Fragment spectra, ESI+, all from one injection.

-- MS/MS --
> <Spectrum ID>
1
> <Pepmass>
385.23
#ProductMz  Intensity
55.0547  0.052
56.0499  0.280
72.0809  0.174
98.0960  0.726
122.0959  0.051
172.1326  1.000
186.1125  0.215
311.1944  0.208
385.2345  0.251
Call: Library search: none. Formula: undetermined. Fragments with one fitting formula: 98.0960 C6H12N+, 72.0809 C4H10N+, 56.0499 C3H6N+, 55.0547 C4H7+. RT 4.0 min.

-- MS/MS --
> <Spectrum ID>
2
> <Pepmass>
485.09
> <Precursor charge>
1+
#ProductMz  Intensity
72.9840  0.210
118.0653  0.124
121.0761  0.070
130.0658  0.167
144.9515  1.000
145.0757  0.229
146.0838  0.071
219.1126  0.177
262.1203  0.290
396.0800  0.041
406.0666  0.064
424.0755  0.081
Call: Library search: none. Formula: undetermined. Fragments with one fitting formula: 145.0757 C9H9N2+, 121.0761 C7H9N2+, 118.0653 C8H8N+. RT 4.3 min.

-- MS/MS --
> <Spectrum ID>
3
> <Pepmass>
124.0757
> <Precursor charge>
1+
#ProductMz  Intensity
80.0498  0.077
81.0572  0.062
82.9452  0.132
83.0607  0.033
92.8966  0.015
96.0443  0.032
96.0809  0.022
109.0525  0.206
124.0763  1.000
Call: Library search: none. Formula: undetermined. Fragments with one fitting formula: 96.0809 C6H10N+, 96.0443 C5H6NO+, 83.0607 C4H7N2+, 80.0498 C5H6N+. RT 4.4 min.

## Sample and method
Species: Homo sapiens
MS platform: Q Exactive
Preparation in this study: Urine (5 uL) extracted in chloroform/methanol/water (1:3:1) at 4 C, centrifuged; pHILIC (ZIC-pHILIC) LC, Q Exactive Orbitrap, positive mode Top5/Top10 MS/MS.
Smoking: NonSmoker
Extract: chloroform/methanol/water (1:3:1)
Clinical group: resistant hypertension patients
Method: pHILIC, Q Exactive, positive mode MS/MS
Material: urine
Title: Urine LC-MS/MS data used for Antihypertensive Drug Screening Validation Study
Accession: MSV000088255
